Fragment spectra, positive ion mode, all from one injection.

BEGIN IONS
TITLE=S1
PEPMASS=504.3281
101.0988 55
134.0947 41 C7H13NNa+
145.0990 41
148.0779 43
162.1252 46 C9H17NNa+
163.1089 215 C9H16NaO+
180.1393 66 C11H18NO+
181.1208 116
190.1189 250 C10H17NNaO+
191.1051 57
191.1226 58
197.0826 50
208.1308 106 C10H19NNaO2+
215.1915 47
216.0948 135
217.1018 52 C17H13+
236.1274 460 C13H18NO3+
237.1324 41
252.1253 65
254.1364 279
255.1349 46 C15H20NaO2+
265.1494 57
283.8008 69
305.1631 43
323.1393 48
330.2115 48
332.1833 303 C17H27NNaO4+
356.1252 61
388.2537 75
389.2419 56
392.2010 154 C19H31NNaO6+
444.3092 461
445.3249 77 C26H46NaO4+ loss of CHNO2
448.2675 48 C23H39NNaO6+ loss of C4H8
502.3085 48
504.3268 999 precursor
END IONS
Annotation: Best ion formula, uncertain: C27H47NNaO6+. Confidence 0.61. Elutes at 7.7 min.

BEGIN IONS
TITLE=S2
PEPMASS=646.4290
114.0848 129
181.0961 155
205.0848 170
218.1573 132
223.0957 875 C12H15O4+
232.1346 150 C14H18NO2+
235.1551 117 C11H23O5+
241.1982 135
262.1409 135 C13H21NNaO3+
278.1384 779 C15H20NO4+
280.1577 363
281.1334 431
281.1691 209
290.1427 119
296.1566 204
300.1239 301 C17H18NO4+
360.1428 114 C17H23NNaO6+
362.1568 129 C17H25NNaO6+
388.2296 116
389.1555 132 C19H26NaO7+
389.2021 232
403.2610 113
412.2332 112
472.2842 134 C22H43NNaO8+
474.2775 218 C25H41NNaO6+
475.2957 136
532.3029 286
533.3127 165
534.3004 114 C27H45NNaO8+
535.2950 228
584.4139 399
585.3589 153
586.4164 361
587.4343 134
643.3561 123
644.4143 999
END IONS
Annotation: Likely formula C35H61NO8 ([M+Na]+, ion C35H61NNaO8+). This scan alone may not settle the call. Confidence 0.71. Elutes at 8.4 min.

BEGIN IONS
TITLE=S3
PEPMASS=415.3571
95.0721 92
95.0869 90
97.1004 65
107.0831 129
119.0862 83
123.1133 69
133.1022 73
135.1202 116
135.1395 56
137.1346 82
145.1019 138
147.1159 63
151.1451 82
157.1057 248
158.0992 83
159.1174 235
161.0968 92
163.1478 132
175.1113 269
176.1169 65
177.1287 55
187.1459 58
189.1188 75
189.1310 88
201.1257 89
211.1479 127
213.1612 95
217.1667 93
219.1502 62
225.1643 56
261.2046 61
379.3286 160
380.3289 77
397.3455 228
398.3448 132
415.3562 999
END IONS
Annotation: Ion formula C28H47O2+; adduct and structure open. Elutes at 8.4 min.

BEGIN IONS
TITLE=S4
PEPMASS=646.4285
188.1487 158
207.1361 281
216.1342 426 C12H19NNaO+
217.1255 235
218.1471 178
234.1470 509
235.0815 97 C9H15O7+
235.1495 161
242.1119 105
244.1296 351 C13H19NNaO2+
245.1259 95
262.1418 919
263.1479 163
280.1571 957
281.1556 155
298.1604 112
298.1765 126 C17H25NNaO2+
302.1345 122 C15H21NNaO4+
331.1930 100
360.1315 129
414.2608 419 C23H37NNaO4+
415.2559 102
473.2551 106
474.2797 715 C25H41NNaO6+
475.2914 187
526.3859 343
534.2899 232
534.3017 248 C27H45NNaO8+
535.2908 183
584.3849 139
586.3170 131
586.3987 999
587.3932 276
587.4255 389 C34H60NaO6+ loss of CHNO2
588.4213 114
590.3685 104 C31H53NNaO8+ loss of C4H8
END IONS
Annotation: Likely formula C35H61NO8 ([M+Na]+, ion C35H61NNaO8+). Confidence 0.71. Elutes at 8.4 min.

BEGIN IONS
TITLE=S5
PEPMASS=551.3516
139.1055 55
159.1117 116
168.0785 101
185.0766 532 C7H14NaO4+
189.0186 61
206.1142 103
211.0717 75
244.1262 44
261.1483 72 C16H21O3+
264.1635 69
267.0836 68
272.0781 87
275.0706 60
292.0907 85
299.0451 58
314.9628 55
326.9116 39
335.2023 61
343.0445 32
366.7244 100
409.2796 99 C20H41O8+
434.3760 78
439.2258 339 C21H36NaO8+
453.0978 79
461.4273 36
491.3445 129
492.2450 53
494.0001 53
519.3045 46
533.3765 59
548.4399 65
549.2616 75
549.3517 72
551.3533 999 precursor
END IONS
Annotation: Best ion formula, uncertain: C29H52NaO8+. This scan alone may not settle the call. Confidence 0.62. Elutes at 8.1 min.

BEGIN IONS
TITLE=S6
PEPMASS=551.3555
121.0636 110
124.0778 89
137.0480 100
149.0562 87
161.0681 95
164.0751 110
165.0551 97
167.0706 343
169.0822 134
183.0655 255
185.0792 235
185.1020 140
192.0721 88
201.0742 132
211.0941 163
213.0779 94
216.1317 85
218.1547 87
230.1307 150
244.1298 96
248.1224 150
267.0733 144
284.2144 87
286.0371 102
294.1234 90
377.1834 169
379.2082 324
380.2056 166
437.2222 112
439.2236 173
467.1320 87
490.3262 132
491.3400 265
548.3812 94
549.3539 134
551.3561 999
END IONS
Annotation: Best ion formula, uncertain: C29H52NaO8+. This scan alone may not settle the call. Elutes at 8.2 min.

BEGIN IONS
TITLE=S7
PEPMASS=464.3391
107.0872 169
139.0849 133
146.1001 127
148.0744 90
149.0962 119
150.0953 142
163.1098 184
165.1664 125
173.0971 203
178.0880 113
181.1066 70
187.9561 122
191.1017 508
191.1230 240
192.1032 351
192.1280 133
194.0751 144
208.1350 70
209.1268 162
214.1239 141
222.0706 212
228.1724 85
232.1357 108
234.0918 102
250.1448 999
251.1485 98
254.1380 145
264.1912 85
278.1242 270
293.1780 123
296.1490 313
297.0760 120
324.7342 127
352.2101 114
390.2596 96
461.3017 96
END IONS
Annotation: Best ion formula, uncertain: C27H46NO5+. This scan alone may not settle the call. Some main peaks are unassigned, so the spectrum may be mixed. Elutes at 8.0 min.

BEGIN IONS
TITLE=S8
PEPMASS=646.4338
137.0183 29
188.1006 26
206.1535 32 C13H20NO+
207.1282 37
216.1021 29 C13H14NO2+
216.1744 27 C15H22N+
234.1428 194
235.1455 54
241.1091 29
257.0931 25
260.1495 25 C12H22NO5+
262.1398 39 C13H21NNaO3+
280.1456 101
281.1623 57
322.1719 49
329.0665 26
334.0553 29
344.1897 23
362.1477 30
365.3073 23 C23H41O3+
414.3121 22
422.1781 27 C19H29NNaO8+
426.2015 22
474.2695 134
474.3376 33
526.3932 26
534.3010 95 C27H45NNaO8+
535.3137 36
586.3422 40
586.4020 154 C33H57NNaO6+ loss of C2H4O2
587.3936 89
588.4090 28
589.3555 43
644.0273 26
644.4046 24
646.4244 999 precursor
END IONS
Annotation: Best ion formula, uncertain: C35H61NNaO8+. This scan alone may not settle the call. Confidence 0.71. Elutes at 8.3 min.

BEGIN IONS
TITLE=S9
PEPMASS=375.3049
95.0184 78
105.0728 97
107.0869 104
121.1024 81
123.1197 100
142.0806 160
157.1012 359 C12H13+
179.0875 121
183.1169 131 C14H15+
193.1011 188 C15H13+
194.1107 127
195.1129 203
196.1175 100
197.1246 240
207.1149 239 C16H15+
208.0857 78
208.1234 244
209.1337 450 C16H17+
210.1340 166
211.1473 180 C16H19+
221.1321 160 C17H17+
223.1460 319 C17H19+
225.1618 79 C17H21+
233.1297 147
234.1451 282
235.1488 999 C18H19+
236.1545 348
237.1500 102
249.1612 642 C19H21+
250.1699 686
251.1621 315
263.1702 79
264.1794 83
290.2126 104
332.2395 73
375.3034 555 precursor
END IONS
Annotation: Best ion formula, uncertain: C28H39+. This ion alone may not settle the call. Confidence 0.57. Elutes at 8.0 min.

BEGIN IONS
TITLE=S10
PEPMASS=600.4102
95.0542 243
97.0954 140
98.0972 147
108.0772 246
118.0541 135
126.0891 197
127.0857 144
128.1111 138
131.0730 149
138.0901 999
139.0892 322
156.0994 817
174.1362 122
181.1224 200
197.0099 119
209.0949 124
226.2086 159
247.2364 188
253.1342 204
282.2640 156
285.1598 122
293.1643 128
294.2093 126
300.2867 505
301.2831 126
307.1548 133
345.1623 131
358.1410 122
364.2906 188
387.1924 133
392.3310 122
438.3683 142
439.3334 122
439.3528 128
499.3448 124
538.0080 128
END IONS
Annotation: Best ion formula, uncertain: C32H58NO9+. This scan alone may not settle the call. Elutes at 8.5 min.

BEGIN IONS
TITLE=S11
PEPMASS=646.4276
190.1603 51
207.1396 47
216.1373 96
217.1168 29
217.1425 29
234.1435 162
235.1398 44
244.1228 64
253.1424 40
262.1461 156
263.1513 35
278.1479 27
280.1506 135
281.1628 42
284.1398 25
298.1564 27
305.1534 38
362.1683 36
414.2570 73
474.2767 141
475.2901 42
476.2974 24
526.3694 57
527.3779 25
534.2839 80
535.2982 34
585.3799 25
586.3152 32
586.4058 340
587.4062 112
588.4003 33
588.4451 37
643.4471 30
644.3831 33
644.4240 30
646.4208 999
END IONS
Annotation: Neutral losses: C2H4O2 to 586.4058. Elutes at 8.4 min.

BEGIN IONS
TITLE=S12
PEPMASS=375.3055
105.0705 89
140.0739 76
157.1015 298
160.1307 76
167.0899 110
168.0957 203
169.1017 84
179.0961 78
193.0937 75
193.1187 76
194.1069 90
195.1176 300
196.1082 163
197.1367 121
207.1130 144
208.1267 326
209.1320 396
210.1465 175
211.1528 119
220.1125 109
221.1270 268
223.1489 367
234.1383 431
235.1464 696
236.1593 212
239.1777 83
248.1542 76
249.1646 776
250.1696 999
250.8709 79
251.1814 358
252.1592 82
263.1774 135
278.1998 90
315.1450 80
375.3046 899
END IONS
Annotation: Candidate ion formulas, none certain: C28H39+ (score 0.72, explains 56%). Assuming C28H39+: main product ions: 263.1774 C20H23+, 249.1646 C19H21+, 239.1777 C18H23+, 235.1464 C18H19+, 223.1489 C17H19+, 209.1320 C16H17+, 195.1176 C15H15+, 157.1015 C12H13+, 105.0705 C8H9+. Elutes at 8.0 min.

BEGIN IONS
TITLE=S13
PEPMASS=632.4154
171.0668 102
205.1216 194 C13H17O2+
218.1567 107
226.0425 133
239.0988 80
248.1294 439 C14H18NO3+
264.1596 112 C15H22NO3+
266.1399 633 C14H20NO4+
267.1431 103
267.9978 79
279.1717 85 C20H23O+
284.1537 137
287.0093 84
288.1202 82
293.1719 909 C17H25O4+
294.1796 196
329.2386 88
355.0733 157
356.0826 145
356.1796 80
363.2572 94
396.2629 91
432.2714 90 C25H38NO5+
441.3251 82
460.2658 129 C26H38NO6+
477.3142 152
478.3318 90
491.3426 98
494.2714 103 C26H40NO8+
520.2718 119
521.2835 89
570.3835 102
571.3847 94
572.3961 165 C34H54NO6+ loss of C2H4O2
630.3952 258
632.4135 999 precursor
END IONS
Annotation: Best ion formula, uncertain: C36H58NO8+. Confidence 0.58. Elutes at 8.3 min.

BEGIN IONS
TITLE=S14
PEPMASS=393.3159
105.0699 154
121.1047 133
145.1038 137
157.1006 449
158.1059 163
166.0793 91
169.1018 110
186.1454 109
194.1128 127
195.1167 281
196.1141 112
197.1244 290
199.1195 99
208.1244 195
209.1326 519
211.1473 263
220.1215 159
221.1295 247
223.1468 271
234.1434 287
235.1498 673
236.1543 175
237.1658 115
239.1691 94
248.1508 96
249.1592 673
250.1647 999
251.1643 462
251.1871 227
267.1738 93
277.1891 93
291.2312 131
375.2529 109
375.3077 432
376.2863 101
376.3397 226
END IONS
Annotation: Best ion formula, uncertain: C28H41O+. This scan alone may not settle the call. Some main peaks are unassigned, so the spectrum may be mixed. Elutes at 8.0 min.

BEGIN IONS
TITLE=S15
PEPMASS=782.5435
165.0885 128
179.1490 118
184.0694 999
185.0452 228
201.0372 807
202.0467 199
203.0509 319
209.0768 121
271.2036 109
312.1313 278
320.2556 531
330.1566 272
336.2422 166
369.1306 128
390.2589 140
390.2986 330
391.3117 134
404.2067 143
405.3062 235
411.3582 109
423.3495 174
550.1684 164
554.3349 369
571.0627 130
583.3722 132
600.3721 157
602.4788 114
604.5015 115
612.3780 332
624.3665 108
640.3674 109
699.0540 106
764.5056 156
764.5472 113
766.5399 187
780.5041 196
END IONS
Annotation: Neutral losses: C6H12O6 to 602.4788. Elutes at 7.9 min.

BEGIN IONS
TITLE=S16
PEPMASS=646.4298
97.0966 65
161.0959 73 C11H13O+
194.1274 70
207.1247 104
219.1254 60
223.0915 57
234.1429 204
235.1636 49
251.1273 70 C14H19O4+
255.0798 58 C19H11O+
261.1265 62
262.1506 199
278.1389 58 C15H20NO4+
280.1458 81
291.1072 50 C12H19O8+
296.1462 52
314.2776 52
340.1991 61
359.1668 57
360.1352 70
391.2197 54
404.2572 89
414.2658 66
415.2840 51
444.2627 57
472.2697 145 C25H39NNaO6+
473.2578 51
474.2828 73 C25H41NNaO6+
532.2688 74
534.2870 124
556.7028 62
584.3943 90
586.4254 121
587.4115 55
644.4081 122
646.4251 999 precursor
END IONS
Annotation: Likely formula C35H61NO8 ([M+Na]+, ion C35H61NNaO8+). This scan alone may not settle the call. Confidence 0.70. Elutes at 8.3 min.

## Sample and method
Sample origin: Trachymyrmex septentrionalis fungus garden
Acquired on: maXis
Study design: Fungus gardens of the ant Trachymyrmex septentrionalis were extracted and profiled by LC-MS/MS for metabolomics. Samples are numbered fungus garden extracts with no explicit treatment groups, alongside methanol blanks and standard mixes.
Method: C18 UHPLC, maXis Q-TOF ESI
Extract: DCM:MeOH 2:1
Material: fungus garden
Data set: 20180213 NSF FGA metadata MassIVE
MassIVE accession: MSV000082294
